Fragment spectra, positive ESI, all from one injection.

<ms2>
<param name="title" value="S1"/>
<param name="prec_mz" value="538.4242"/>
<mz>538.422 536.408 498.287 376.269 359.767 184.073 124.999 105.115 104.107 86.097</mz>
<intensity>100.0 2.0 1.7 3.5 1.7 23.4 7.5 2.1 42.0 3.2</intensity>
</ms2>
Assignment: A weak lead: LPC O-20:0, C28H60NO6P, [M+H]+. A better scan would help confirm this. Confidence 0.54. It comes off at 9.6 min.
Fragment ions: m/z 86.097 C5H12N+ | m/z 104.107 C5H14NO+ | m/z 184.073 C5H15NO4P+ | m/z 538.422 C28H61NO6P+ (precursor)

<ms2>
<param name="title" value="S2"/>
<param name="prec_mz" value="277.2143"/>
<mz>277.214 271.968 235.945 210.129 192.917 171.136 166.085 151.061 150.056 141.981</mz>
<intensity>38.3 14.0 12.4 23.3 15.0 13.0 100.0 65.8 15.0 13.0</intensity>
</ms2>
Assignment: Ion formula C16H30NaO2+; adduct and structure open. Another ion of the same compound would help confirm this. Much of the strong signal is not assigned to this ion. It comes off at 9.2 min.

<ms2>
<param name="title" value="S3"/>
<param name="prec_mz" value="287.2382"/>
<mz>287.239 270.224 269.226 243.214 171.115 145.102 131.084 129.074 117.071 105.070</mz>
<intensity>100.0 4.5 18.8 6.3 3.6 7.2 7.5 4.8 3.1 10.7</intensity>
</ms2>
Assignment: Low-mass fragments fit 105.070 C8H9+. It comes off at 9.4 min.

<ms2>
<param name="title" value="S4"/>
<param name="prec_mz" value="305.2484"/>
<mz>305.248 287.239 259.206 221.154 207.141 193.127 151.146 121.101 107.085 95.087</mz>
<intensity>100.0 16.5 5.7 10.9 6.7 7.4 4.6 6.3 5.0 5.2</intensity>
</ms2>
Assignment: C20H33O2+; most likely C20H32O2 as [M+H]+. No structure assigned. It comes off at 9.4 min.

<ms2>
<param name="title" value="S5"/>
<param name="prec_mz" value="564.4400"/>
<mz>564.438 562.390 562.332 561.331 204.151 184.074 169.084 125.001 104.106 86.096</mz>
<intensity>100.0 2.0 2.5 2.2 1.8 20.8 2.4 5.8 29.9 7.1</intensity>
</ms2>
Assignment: Likely the lipid LPC O-22:1 (C30H62NO6P, [M+H]+). Confidence 0.74. It comes off at 9.7 min.
Fragment ions: m/z 86.096 C5H12N+ | m/z 104.106 C5H14NO+ | m/z 125.001 C2H6O4P+ | m/z 184.074 C5H15NO4P+ | m/z 564.438 C30H63NO6P+ (precursor)

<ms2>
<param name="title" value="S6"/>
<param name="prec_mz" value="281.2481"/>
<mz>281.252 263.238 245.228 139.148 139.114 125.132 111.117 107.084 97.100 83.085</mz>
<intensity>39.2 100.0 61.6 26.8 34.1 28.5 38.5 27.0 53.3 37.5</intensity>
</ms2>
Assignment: Losses from the precursor: H2O to 263.238, 2 H2O to 245.228. Low-mass fragments fit 139.148 C10H19+, 125.132 C9H17+, 111.117 C8H15+, 83.085 C6H11+. It comes off at 9.5 min.

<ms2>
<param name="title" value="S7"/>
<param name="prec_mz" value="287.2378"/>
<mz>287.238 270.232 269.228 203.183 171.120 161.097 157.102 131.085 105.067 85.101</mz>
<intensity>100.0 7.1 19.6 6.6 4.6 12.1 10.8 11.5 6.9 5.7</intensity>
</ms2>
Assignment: Ion formula C20H31O+; adduct and structure open. It comes off at 9.5 min.

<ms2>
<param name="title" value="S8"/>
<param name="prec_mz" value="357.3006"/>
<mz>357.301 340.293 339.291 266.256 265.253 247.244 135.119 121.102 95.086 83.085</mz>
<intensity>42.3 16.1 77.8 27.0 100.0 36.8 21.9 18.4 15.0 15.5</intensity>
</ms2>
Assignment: Ion formula probably C21H41O4+. A better scan would help confirm this. It comes off at 9.4 min.

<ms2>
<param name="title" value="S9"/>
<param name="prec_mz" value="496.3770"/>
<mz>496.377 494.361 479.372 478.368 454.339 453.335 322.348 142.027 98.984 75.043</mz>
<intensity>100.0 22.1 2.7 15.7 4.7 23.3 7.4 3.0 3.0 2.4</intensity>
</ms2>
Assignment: A weak lead: LPE O-20:0, C25H54NO6P, [M+H]+. It comes off at 9.3 min.

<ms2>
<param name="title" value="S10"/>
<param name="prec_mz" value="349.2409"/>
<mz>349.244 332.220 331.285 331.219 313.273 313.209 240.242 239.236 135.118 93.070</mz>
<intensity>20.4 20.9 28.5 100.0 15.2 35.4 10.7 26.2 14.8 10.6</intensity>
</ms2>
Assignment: Low-mass fragments fit 135.118 C10H15+, 93.070 C7H9+. It comes off at 9.3 min.

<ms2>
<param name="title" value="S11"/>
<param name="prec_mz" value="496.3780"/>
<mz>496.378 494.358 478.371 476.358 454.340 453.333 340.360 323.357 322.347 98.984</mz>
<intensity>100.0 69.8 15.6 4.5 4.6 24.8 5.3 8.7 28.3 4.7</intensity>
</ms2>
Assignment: Ion formula C25H55NO6P+; adduct and structure open. It comes off at 9.3 min.

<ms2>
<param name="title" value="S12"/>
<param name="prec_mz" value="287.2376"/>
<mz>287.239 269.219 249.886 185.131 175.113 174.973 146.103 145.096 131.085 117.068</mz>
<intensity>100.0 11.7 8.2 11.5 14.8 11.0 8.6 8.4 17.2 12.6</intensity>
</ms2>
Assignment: Low-mass fragments fit 131.085 C10H11+. It comes off at 9.5 min.

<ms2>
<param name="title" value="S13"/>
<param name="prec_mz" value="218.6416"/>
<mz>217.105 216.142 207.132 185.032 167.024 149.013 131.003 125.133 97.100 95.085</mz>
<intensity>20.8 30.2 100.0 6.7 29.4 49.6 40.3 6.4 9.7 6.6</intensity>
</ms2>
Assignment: Unknown. It comes off at 9.6 min.

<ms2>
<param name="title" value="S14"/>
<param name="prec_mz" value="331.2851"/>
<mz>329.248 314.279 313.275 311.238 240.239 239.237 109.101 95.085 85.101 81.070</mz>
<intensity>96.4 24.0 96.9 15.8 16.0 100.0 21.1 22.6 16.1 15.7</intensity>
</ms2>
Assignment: A weak lead: MG 16:0, C19H38O4, [M+H]+. Confidence 0.65. It comes off at 9.3 min.
Fragment ions: m/z 81.070 C6H9+ | m/z 85.101 C6H13+ | m/z 95.085 C7H11+ | m/z 109.101 C8H13+ | m/z 239.237 C16H31O+ | m/z 313.275 C19H37O3+

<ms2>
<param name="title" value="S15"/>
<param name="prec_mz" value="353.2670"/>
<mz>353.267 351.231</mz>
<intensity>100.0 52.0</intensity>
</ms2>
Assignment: Ion formula C19H38NaO4+; adduct and structure open. Another ion of the same compound would help confirm this. It comes off at 9.3 min.

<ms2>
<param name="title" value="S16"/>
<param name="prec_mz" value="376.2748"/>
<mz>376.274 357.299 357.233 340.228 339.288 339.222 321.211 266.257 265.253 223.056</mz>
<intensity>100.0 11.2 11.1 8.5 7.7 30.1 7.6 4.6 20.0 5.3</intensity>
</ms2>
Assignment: Not annotated. It comes off at 9.6 min.

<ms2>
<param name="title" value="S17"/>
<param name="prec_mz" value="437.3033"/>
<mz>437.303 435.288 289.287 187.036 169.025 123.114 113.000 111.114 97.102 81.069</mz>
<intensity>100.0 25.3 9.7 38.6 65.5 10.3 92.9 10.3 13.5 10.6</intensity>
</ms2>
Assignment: Low-mass fragments fit 97.102 C7H13+. It comes off at 9.2 min.

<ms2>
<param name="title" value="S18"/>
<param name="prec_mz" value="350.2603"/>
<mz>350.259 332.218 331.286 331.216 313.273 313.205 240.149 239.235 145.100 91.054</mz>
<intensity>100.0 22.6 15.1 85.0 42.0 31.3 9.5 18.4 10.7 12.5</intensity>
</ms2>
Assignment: Low-mass fragments fit 91.054 C7H7+. It comes off at 9.3 min.

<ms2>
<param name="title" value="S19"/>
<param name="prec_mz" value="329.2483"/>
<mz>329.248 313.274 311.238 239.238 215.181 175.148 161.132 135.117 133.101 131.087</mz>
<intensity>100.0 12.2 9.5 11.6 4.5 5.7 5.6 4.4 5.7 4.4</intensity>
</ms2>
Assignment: Ion formula C22H33O2+; adduct and structure open. Confidence 1.00. It comes off at 9.3 min.
Fragment ions: m/z 133.101 C10H13+ | m/z 135.117 C10H15+ | m/z 161.132 C12H17+ | m/z 175.148 C13H19+ | m/z 311.238 C22H31O+ | m/z 329.248 C22H33O2+ (precursor)

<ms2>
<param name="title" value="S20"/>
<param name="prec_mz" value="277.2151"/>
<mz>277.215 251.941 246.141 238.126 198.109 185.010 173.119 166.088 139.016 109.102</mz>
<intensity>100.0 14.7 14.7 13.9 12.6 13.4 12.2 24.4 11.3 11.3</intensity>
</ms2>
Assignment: Ion formula probably C16H30NaO2+. Another ion of the same compound would help confirm this. Much of the strong signal is not assigned to this ion. It comes off at 9.2 min.

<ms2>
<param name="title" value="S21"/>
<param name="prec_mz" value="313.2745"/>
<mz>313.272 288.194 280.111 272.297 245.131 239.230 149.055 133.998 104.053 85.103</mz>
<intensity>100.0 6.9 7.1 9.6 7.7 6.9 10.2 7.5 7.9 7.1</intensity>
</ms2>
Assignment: Ion formula probably C19H37O3+. A better scan would help confirm this. It comes off at 9.1 min.

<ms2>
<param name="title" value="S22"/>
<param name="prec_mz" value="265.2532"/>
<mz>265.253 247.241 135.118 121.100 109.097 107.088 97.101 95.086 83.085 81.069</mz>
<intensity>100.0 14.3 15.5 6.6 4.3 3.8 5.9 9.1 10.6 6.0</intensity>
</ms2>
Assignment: Ion formula C18H33O+; adduct and structure open. A better scan would help confirm this. It comes off at 9.6 min.

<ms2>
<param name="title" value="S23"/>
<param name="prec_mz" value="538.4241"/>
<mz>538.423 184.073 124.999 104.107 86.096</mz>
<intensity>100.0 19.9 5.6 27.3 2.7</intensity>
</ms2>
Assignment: A weak lead: LPC O-20:0, C28H60NO6P, [M+H]+. Confidence 0.68. It comes off at 9.5 min.
Fragment ions: m/z 86.096 C5H12N+ | m/z 104.107 C5H14NO+ | m/z 184.073 C5H15NO4P+ | m/z 538.423 C28H61NO6P+ (precursor)

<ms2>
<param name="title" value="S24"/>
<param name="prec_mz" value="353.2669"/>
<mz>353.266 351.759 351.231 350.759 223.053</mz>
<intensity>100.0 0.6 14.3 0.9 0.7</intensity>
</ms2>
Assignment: Ion formula C19H38NaO4+; adduct and structure open. Another ion of the same compound would help confirm this. It comes off at 9.3 min.

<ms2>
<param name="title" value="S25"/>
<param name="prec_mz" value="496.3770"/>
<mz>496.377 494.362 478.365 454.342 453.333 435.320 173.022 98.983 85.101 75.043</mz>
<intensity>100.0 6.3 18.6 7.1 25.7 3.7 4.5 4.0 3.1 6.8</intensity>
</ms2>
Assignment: A weak lead: LPE O-20:0, C25H54NO6P, [M+H]+. Confidence 0.63. It comes off at 9.2 min.
Fragment ions: m/z 75.043 C3H7O2+ | m/z 85.101 C6H13+ | m/z 98.983 H4O4P+ | m/z 453.333 C23H50O6P+ | m/z 478.365 C25H53NO5P+ | m/z 496.377 C25H55NO6P+ (precursor)

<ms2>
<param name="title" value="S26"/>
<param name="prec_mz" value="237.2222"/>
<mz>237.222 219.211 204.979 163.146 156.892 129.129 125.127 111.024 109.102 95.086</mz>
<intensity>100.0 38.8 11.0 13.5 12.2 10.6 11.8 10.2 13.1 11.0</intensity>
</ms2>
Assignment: Ion formula probably C16H29O+. It comes off at 9.2 min.

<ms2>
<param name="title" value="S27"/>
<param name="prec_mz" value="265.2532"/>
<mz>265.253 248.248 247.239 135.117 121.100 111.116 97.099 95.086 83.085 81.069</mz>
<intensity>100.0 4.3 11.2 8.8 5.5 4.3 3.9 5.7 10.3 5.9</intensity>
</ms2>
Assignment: Ion formula C18H33O+; adduct and structure open. A better scan would help confirm this. It comes off at 9.5 min.

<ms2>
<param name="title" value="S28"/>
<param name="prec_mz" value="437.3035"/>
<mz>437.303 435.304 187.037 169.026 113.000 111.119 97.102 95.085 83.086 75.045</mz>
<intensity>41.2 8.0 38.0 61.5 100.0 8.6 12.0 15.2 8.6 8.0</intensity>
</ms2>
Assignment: Ranked ion formulas (unconfirmed): C22H46O6P+, score 0.58. The first would be C22H45O6P as [M+H]+. If C22H46O6P+: assigned ions: 187.037 C4H12O6P+, 169.026 C4H10O5P+, 113.000 CH6O4P+, 97.102 C7H13+, 95.085 C7H11+, 83.086 C6H11+. It comes off at 9.2 min.

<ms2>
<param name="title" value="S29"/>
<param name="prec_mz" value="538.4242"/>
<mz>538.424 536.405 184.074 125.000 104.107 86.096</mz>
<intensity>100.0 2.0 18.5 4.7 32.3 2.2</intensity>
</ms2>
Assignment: A weak lead: LPC O-20:0, C28H60NO6P, [M+H]+. Confidence 0.68. It comes off at 9.5 min.
Fragment ions: m/z 86.096 C5H12N+ | m/z 104.107 C5H14NO+ | m/z 125.000 C2H6O4P+ | m/z 184.074 C5H15NO4P+ | m/z 538.424 C28H61NO6P+ (precursor)

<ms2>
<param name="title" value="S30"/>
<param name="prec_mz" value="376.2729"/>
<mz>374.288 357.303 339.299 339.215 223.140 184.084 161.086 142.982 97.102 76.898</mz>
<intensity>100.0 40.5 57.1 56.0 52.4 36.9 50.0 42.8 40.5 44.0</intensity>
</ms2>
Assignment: Unknown. It comes off at 9.6 min.

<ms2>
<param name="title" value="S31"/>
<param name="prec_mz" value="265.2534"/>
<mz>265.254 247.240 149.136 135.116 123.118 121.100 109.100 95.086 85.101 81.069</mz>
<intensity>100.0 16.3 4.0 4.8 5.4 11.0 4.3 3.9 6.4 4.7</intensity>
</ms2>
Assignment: Ion formula C18H33O+; adduct and structure open. It comes off at 9.5 min.

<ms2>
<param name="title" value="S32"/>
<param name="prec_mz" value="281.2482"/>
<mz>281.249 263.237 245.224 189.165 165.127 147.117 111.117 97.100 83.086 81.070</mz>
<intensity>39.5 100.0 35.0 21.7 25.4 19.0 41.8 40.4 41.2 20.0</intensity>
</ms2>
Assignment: C18H33O2+; most likely C18H32O2 as [M+H]+. No structure assigned. Confidence 0.83. It comes off at 9.5 min.
Fragment ions: m/z 81.070 C6H9+ | m/z 83.086 C6H11+ | m/z 97.100 C7H13+ | m/z 111.117 C8H15+ | m/z 147.117 C11H15+ | m/z 165.127 C11H17O+ | m/z 263.237 C18H31O+ | m/z 281.249 C18H33O2+ (precursor)

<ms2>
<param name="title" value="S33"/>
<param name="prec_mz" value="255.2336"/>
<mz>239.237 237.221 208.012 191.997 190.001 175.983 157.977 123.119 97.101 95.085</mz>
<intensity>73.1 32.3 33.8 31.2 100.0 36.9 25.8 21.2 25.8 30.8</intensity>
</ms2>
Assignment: Ion formula probably C16H31O2+. A better scan would help confirm this. Much of the strong signal is not assigned to this ion. It comes off at 9.3 min.

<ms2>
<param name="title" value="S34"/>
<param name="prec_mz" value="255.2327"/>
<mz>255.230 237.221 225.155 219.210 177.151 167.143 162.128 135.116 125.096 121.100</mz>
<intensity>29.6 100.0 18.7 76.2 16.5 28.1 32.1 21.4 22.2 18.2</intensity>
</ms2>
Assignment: Ion formula C16H31O2+; adduct and structure open. A better scan would help confirm this. Confidence 0.97. It comes off at 9.2 min.
Fragment ions: m/z 121.100 C9H13+ | m/z 125.096 C8H13O+ | m/z 135.116 C10H15+ | m/z 167.143 C11H19O+ | m/z 219.210 C16H27+ | m/z 237.221 C16H29O+ | m/z 255.230 C16H31O2+ (precursor)

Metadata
Organism: Mus musculus
Acquired on: maXis
Material: small intestine
Treatment: Streptococcus with saline
Dataset: CalTech murine model autism study
